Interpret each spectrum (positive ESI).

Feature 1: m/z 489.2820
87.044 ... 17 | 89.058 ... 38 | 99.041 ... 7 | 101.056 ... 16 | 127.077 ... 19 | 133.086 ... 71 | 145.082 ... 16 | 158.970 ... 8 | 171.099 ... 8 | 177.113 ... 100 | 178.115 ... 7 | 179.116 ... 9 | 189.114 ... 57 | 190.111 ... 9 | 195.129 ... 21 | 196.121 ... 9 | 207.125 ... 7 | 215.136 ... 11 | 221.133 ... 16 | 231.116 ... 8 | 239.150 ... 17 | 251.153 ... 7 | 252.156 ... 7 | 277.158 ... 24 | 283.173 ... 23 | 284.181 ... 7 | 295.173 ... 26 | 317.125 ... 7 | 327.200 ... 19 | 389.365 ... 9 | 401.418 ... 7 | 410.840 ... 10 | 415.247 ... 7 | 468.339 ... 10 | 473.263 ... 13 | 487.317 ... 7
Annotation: Fragments with one fitting formula: 89.058 C4H9O2+, 87.044 C4H7O2+. No confident formula. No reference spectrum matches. Elutes at 2.6 min.

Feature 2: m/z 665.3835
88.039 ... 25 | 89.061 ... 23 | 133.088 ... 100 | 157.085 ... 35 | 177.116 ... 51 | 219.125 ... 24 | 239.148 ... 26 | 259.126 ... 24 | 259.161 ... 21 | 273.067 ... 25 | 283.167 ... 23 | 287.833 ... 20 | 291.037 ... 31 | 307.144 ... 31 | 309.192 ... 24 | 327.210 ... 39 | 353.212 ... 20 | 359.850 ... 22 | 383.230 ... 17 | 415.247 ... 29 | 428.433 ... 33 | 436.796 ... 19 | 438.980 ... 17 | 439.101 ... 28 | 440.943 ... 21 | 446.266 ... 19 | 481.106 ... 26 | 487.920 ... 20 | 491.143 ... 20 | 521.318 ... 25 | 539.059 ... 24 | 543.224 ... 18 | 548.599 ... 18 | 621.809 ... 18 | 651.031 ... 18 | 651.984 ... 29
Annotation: Fragments with one fitting formula: 89.061 C4H9O2+, 88.039 C3H6NO2+. No confident formula. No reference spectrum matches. Elutes at 2.9 min.

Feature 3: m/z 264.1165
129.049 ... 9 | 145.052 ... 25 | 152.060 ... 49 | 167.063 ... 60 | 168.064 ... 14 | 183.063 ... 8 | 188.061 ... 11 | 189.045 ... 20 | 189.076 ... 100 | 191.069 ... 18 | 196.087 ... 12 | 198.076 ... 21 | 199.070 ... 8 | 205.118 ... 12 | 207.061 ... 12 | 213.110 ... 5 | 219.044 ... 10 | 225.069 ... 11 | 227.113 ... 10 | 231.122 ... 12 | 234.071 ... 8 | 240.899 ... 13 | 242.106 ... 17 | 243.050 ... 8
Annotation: Tentative formulas, best first: C14H19NO2P+ (55% of fragment height). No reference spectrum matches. Elutes at 2.6 min.

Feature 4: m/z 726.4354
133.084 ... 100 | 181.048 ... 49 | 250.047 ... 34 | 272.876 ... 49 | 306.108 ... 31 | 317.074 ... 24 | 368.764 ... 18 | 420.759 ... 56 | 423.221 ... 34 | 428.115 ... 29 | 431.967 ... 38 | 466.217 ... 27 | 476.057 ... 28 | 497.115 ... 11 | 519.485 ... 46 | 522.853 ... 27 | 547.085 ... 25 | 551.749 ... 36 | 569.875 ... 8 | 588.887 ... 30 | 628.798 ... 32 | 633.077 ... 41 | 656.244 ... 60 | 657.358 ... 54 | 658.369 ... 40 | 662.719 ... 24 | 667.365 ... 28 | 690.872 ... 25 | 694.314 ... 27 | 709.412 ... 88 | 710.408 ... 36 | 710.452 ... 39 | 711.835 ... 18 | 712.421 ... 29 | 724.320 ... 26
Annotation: Precursor loses NH3 to 709.412, C3H9N to 667.365, C5H8 to 658.369. No confident formula. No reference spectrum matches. Elutes at 3.0 min.

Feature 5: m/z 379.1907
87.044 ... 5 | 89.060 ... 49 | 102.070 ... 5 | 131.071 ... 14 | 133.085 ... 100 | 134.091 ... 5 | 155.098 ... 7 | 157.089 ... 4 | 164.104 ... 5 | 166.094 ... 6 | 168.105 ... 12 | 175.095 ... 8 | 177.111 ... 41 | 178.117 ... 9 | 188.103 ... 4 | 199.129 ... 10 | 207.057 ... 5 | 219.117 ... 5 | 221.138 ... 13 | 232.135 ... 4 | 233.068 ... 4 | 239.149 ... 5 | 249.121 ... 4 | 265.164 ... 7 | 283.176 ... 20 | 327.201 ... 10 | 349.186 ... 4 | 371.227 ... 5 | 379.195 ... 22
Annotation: Precursor loses C6H12O6 to 199.129. Fragments with one fitting formula: 89.060 C4H9O2+. No confident formula. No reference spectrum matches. Elutes at 3.5 min.

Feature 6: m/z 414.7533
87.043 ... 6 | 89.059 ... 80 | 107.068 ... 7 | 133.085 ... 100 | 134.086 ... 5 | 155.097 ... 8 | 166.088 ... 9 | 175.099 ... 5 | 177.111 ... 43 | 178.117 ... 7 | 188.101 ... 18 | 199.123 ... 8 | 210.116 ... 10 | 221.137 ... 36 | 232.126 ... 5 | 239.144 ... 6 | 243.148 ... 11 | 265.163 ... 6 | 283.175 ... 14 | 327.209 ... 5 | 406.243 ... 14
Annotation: Fragments with one fitting formula: 89.059 C4H9O2+, 87.043 C4H7O2+. No confident formula. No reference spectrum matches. Elutes at 3.3 min.

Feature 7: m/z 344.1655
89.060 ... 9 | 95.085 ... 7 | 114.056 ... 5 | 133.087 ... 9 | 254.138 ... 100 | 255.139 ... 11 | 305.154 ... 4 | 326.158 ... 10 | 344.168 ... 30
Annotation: Fragments with one fitting formula: 89.060 C4H9O2+. Tentative formulas, best first: C15H26N3O4S+ (88% of fragment height). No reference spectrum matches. Elutes at 2.9 min.

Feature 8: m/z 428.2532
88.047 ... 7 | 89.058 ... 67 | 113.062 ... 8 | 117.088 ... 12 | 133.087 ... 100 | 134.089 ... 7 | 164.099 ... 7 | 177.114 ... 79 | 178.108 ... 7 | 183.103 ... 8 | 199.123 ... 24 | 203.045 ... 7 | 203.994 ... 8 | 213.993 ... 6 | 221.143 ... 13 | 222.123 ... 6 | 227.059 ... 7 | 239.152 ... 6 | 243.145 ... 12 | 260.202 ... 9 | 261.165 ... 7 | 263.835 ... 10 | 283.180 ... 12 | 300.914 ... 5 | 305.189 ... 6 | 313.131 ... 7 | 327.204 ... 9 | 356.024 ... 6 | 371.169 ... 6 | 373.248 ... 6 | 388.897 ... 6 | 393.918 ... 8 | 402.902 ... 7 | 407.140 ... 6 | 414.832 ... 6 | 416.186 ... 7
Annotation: Fragments with one fitting formula: 113.062 C6H9O2+, 89.058 C4H9O2+. No confident formula. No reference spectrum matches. Elutes at 3.3 min.

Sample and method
Species: Homo sapiens
Mass spectrometer: maXis
Sample metadata: material: facial skin swab; extract: ethanol-water 1:1; clinical group: healthy; method: C18 reverse phase, ESI positive, maXis
Title: Shiseido skin samples
Keywords: skin, beauty products
MassIVE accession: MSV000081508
